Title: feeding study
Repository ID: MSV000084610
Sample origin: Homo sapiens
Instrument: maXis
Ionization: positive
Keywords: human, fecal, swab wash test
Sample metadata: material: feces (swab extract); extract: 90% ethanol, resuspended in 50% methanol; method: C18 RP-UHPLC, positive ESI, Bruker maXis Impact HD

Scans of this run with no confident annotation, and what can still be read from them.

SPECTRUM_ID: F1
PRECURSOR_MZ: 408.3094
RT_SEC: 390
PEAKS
> (357.2751,22)
> (356.2643,38)
> (355.2610,100) "C24H35O2+ (2 H2O + NH3 lost)"
> (338.2529,34)
> (337.2534,93) "C24H33O+ (H9NO3 lost)"
> (213.1635,12) "C16H21+"
> (199.1496,14) "C15H19+"
> (177.0904,13) "C11H13O2+"
> (161.1361,13)
> (159.1189,19)
> (137.0592,14) "C8H9O2+"
> (133.0998,12)
> (123.1165,14) "C9H15+"
> (93.0708,12) "C7H9+"
Interpretation: [M+NH4]+ of C24H38O4; a weak lead is 7alpha-hydroxy-3-oxo-5beta-cholan-24-oate, CC(CCC(=O)O)C1CCC2C3C(O)CC4CC(=O)CCC4(C)C3CCC12C or something close to it.
Chance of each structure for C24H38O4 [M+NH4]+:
  7alpha-hydroxy-3-oxo-5beta-cholan-24-oate, CC(CCC(=O)O)C1CCC2C3C(O)CC4CC(=O)CCC4(C)C3CCC12C, p=38%
  12alpha-hydroxy-3-oxo-5beta-cholan-24-oate, CC(CCC(=O)O)C1CCC2C3CCC4CC(=O)CCC4(C)C3CC(O)C12C, p=24%
  3beta-Hydroxy-11-oxo-5beta-cholan-24-oic Acid, CC(CCC(=O)O)C1CCC2C3CCC4CC(O)CCC4(C)C3C(=O)CC12C, p=6%
  CC(CCC(=O)O)C1CCC2C3CC(=O)C4CC(O)CCC4(C)C3CCC12C, p=5%
  not listed, p=27%

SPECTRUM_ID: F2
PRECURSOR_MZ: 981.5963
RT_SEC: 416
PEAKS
> (857.5186,6)
> (693.4393,16)
> (692.4353,55)
> (691.4331,100)
> (673.4152,6)
> (591.3196,13)
> (568.3541,7)
> (567.3536,21)
> (566.3509,59)
> (549.3404,9)
> (548.3410,33)
> (181.0842,7) "C8H14NaO3+"
> (123.0818,6) "C8H11O+"
> (123.0408,7)
Interpretation: Tentative composition C46H92N2NaO14P2+. This ion alone may not settle the call.

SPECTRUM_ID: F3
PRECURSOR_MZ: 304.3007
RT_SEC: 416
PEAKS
> (304.3013,74) "precursor"
> (249.1087,3)
> (213.2434,12)
> (212.2378,93) "C14H30N+ (C7H8 lost)"
> (193.0435,4)
> (157.0153,3)
> (149.0971,2)
> (145.0241,2)
> (123.0456,2)
> (109.0651,4)
> (97.0652,4)
> (95.0845,5) "C7H11+"
> (92.0586,5)
> (91.0549,100) "C7H7+"
Interpretation: [M]+ of C21H38N; probably Benzododecinium, CCCCCCCCCCCC[N+](C)(C)Cc1ccccc1 or a near isomer.
Chance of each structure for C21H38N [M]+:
  Benzododecinium, CCCCCCCCCCCC[N+](C)(C)Cc1ccccc1, p=85%
  not listed, p=15%

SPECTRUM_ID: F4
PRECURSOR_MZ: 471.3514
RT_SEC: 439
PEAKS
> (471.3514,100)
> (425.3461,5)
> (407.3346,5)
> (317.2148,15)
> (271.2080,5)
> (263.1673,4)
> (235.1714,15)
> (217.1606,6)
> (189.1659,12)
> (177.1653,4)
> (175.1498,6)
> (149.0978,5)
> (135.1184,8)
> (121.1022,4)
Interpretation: Tentative composition C30H47O4+. This scan alone may not settle the call.

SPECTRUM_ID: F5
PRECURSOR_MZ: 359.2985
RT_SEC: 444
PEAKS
> (195.1413,25)
> (163.1506,41)
> (161.1345,33)
> (149.1338,75) "C11H17+"
> (147.1178,34) "C11H15+"
> (135.1184,100)
> (121.1024,54) "C9H13+"
> (119.0871,23)
> (109.1025,54) "C8H13+"
> (107.0866,62) "C8H11+"
> (105.0349,48) "C7H5O+"
> (95.0872,61)
> (93.0724,35)
> (81.0699,30) "C6H9+"
Interpretation: Ion formula C24H39O2+; adduct and structure open. Class: Steroids and steroid derivatives.

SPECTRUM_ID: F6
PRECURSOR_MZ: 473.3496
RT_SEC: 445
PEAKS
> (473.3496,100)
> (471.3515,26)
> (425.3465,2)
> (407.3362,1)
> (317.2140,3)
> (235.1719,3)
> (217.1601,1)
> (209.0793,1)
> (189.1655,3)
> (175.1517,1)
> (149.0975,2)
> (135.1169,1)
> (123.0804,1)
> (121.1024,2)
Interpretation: Low-mass fragments fit 149.0975 C10H13O+, 121.1024 C9H13+. No confident formula. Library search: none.

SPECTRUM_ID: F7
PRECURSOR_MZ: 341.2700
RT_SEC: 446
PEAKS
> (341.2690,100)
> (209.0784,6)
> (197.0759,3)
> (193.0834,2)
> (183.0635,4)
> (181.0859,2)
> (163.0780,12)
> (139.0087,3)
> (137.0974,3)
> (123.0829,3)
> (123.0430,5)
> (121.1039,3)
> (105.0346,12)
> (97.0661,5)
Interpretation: Tentative composition C20H37O4+. This scan alone may not settle the call.

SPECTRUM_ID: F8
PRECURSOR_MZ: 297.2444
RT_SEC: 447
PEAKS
> (295.1528,28)
> (237.1125,43)
> (207.0989,37)
> (183.1385,65) "C11H19O2+"
> (169.1230,77) "C10H17O2+"
> (158.1906,32)
> (137.0967,45) "C9H13O+"
> (123.1177,30) "C9H15+"
> (123.0816,55) "C8H11O+"
> (123.0398,28)
> (109.1020,78) "C8H13+"
> (95.0862,100) "C7H11+"
> (93.0701,34) "C7H9+"
> (81.0733,28)
Interpretation: Tentative composition C18H33O3+.

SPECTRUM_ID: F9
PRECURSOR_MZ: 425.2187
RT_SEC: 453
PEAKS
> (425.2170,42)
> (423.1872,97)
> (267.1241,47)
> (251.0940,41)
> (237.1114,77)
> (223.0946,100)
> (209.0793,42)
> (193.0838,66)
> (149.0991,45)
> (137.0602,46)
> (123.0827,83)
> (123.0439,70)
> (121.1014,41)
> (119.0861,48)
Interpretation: Low-mass fragments fit 121.1014 C9H13+, 119.0861 C9H11+. No confident formula. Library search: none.

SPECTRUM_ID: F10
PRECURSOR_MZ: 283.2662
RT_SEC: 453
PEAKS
> (163.1496,43)
> (149.1334,66) "C11H17+"
> (135.1171,100) "C10H15+"
> (125.0993,40)
> (123.0820,46)
> (121.1017,89) "C9H13+"
> (109.1030,44)
> (107.0871,71)
> (97.1027,73)
> (97.0668,40)
> (95.0865,71) "C7H11+"
> (93.0712,59) "C7H9+"
> (83.0870,45)
> (69.0710,56) "C5H9+"
Interpretation: Likely formula C18H34O2 ([M+H]+, ion C18H35O2+).

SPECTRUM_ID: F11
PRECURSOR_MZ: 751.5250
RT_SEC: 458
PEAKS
> (751.5250,100) "precursor"
> (749.5086,1)
> (209.0799,1)
> (197.0800,1)
> (133.0868,1) "C6H13O3+"
> (123.0451,1) "C7H7O2+"
> (89.0616,1)
Interpretation: Tentative composition C37H76NaO13+. This ion alone may not settle the call.

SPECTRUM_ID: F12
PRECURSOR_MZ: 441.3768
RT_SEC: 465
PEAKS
> (229.1972,72) "C17H25+"
> (215.1815,60)
> (203.1813,84) "C15H23+"
> (189.1655,54) "C14H21+"
> (175.1500,69)
> (163.1498,100)
> (161.1341,86)
> (149.1339,56) "C11H17+"
> (135.1182,73) "C10H15+"
> (133.1023,60) "C10H13+"
> (121.1024,68) "C9H13+"
> (109.1026,56) "C8H13+"
> (107.0867,58) "C8H11+"
> (95.0869,82) "C7H11+"
Interpretation: Ion formula C30H49O2+; adduct and structure open.

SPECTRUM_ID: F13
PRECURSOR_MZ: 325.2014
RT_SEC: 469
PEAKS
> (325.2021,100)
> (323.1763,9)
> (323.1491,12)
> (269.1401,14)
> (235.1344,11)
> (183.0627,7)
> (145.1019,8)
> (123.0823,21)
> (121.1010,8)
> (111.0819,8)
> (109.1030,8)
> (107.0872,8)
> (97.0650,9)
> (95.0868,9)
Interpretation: Tentative composition C18H29O5+. This scan alone may not settle the call.

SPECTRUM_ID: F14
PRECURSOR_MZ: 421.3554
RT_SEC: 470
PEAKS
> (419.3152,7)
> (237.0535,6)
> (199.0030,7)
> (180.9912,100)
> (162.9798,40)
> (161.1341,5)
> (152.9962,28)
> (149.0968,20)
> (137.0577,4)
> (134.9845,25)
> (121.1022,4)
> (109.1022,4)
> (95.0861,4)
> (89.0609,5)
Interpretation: Tentative composition C23H49O6+. Much of the strong signal is not assigned to this ion.

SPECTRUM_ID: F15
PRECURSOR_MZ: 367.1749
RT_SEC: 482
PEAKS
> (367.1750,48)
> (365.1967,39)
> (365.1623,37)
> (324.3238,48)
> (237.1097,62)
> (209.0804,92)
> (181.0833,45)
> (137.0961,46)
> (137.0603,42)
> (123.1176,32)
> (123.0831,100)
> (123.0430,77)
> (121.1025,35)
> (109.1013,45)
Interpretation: Low-mass fragments fit 123.1176 C9H15+, 121.1025 C9H13+, 109.1013 C8H13+. No confident formula. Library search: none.

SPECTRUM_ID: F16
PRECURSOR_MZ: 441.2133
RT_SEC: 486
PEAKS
> (439.2330,45)
> (255.1241,46) "C13H19O5+"
> (237.1111,54)
> (235.1313,38)
> (197.0789,48) "C8H14NaO4+"
> (181.0849,34)
> (179.0695,49)
> (165.0936,40)
> (149.0983,37)
> (137.0964,32) "C9H13O+"
> (137.0578,33) "C6H10NaO2+"
> (123.0812,56) "C8H11O+"
> (123.0429,100)
> (121.1025,31) "C9H13+"
Interpretation: Tentative composition C20H34NaO9+. This scan alone may not settle the call.

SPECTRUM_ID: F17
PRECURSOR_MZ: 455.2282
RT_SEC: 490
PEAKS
> (455.2237,36) "precursor"
> (453.3440,61)
> (295.1524,38)
> (267.1219,36)
> (251.0925,35)
> (237.1106,60)
> (209.0796,100)
> (197.0780,49) "C8H14NaO4+"
> (193.0841,37) "C9H14NaO3+"
> (137.0603,45) "C8H9O2+"
> (123.0805,67) "C8H11O+"
> (123.0417,63) "C5H8NaO2+"
> (121.1026,44) "C9H13+"
> (109.1017,43) "C8H13+"
Interpretation: Likely formula C21H36O9 ([M+Na]+, ion C21H36NaO9+). This scan alone may not settle the call.

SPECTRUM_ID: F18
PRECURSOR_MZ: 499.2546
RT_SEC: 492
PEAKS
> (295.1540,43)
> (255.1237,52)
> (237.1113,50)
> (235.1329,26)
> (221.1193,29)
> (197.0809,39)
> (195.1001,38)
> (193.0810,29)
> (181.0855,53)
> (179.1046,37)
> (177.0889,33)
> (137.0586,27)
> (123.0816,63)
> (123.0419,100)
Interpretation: Low-mass fragments fit 123.0816 C8H11O+. No confident formula. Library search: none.

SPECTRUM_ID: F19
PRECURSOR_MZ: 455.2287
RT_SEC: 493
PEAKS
> (325.1664,38) "C17H25O6+"
> (267.1243,69) "C14H19O5+"
> (255.1222,46)
> (239.0890,44) "C10H16NaO5+"
> (237.1121,83) "C13H17O4+"
> (223.0940,55) "C10H16NaO4+"
> (209.0802,100)
> (193.0827,35) "C9H14NaO3+"
> (183.0643,46)
> (181.0848,52)
> (179.0701,54) "C10H11O3+"
> (137.0589,52) "C8H9O2+"
> (123.0419,98) "C5H8NaO2+"
> (109.1001,37)
Interpretation: Likely formula C21H36O9 ([M+Na]+, ion C21H36NaO9+). This scan alone may not settle the call.

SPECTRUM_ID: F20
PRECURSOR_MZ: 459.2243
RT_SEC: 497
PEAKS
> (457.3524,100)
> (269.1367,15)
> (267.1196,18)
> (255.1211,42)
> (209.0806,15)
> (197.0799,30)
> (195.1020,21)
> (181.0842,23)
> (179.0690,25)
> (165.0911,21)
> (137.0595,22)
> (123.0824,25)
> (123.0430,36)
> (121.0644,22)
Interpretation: No confident formula. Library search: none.

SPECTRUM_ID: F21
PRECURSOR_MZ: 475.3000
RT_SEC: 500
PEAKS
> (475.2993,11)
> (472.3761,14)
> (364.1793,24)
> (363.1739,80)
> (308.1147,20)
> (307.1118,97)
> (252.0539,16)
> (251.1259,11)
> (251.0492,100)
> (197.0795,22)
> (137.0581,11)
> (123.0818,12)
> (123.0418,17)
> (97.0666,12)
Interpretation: Tentative composition C28H44O4P+.

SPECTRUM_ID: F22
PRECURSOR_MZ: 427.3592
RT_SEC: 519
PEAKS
> (425.2206,11)
> (295.1555,11)
> (237.1101,12)
> (191.1078,14) "C12H15O2+"
> (177.0907,19) "C11H13O2+"
> (166.0941,15)
> (165.0922,100) "C10H13O2+"
> (163.1120,15) "C11H15O+"
> (149.0961,18) "C10H13O+"
> (139.0758,14) "C8H11O2+"
> (137.0974,13) "C9H13O+"
> (123.0814,12) "C8H11O+"
> (123.0419,18)
> (109.1023,11) "C8H13+"
Interpretation: Tentative composition C29H47O2+.
Chance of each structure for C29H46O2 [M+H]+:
  CC(C)=CCCC(C)=CCCC(C)CCCC1(C)CCc2c(C)c(O)c(C)c(C)c2O1, p=30%
  CC(C)=CCCC(C)=CCCC(C)=CCCC(C)CCc1c(C)c(O)c(C)c(C)c1O, p=4%
  not listed, p=66%

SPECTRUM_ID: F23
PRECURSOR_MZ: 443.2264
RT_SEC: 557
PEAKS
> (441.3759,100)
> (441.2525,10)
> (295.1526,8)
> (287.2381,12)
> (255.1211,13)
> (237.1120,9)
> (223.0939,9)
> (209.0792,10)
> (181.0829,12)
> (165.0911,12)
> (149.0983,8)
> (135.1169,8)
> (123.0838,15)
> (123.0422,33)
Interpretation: Tentative composition C20H36NaO9+. This scan alone may not settle the call. Much of the strong signal is not assigned to this ion.

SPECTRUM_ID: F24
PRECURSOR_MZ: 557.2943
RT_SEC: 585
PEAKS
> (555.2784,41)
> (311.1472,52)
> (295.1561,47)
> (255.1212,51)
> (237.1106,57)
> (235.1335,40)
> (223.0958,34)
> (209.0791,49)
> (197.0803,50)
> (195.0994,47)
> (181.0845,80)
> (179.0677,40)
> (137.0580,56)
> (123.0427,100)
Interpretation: Tentative formulas, best first: C26H46NaO11+ (score 0.12, explains 96%). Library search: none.

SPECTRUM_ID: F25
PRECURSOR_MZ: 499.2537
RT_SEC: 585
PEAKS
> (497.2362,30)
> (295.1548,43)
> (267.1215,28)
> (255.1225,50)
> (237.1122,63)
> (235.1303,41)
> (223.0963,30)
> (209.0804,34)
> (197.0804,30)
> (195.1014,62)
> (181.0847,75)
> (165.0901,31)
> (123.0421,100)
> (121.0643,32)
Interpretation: No confident formula. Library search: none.

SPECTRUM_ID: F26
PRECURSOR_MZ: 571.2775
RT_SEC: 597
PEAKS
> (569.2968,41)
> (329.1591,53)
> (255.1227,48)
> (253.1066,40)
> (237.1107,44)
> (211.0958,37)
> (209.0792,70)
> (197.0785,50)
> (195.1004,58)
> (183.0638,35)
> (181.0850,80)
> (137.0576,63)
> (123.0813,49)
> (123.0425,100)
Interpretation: Low-mass fragments fit 123.0813 C8H11O+. No confident formula. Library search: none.

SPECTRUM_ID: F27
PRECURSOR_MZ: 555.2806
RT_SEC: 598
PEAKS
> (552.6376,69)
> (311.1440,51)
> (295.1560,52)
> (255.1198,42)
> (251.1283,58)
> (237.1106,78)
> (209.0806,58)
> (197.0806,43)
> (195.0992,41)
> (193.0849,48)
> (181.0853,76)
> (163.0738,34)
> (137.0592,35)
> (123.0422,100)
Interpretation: No confident formula. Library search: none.

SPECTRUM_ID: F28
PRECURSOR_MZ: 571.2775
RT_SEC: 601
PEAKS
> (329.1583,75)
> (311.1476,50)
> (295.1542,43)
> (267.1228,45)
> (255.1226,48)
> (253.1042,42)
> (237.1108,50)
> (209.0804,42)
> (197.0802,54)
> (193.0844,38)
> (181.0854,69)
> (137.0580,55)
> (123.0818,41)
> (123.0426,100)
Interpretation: Low-mass fragments fit 123.0818 C8H11O+. No confident formula. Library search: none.

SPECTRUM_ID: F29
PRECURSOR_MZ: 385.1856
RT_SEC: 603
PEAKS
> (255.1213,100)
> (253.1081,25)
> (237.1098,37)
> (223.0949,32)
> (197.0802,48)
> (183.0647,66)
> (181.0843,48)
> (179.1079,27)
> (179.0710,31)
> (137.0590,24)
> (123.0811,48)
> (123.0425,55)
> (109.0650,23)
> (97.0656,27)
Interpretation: Low-mass fragments fit 97.0656 C6H9O+. No confident formula. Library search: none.
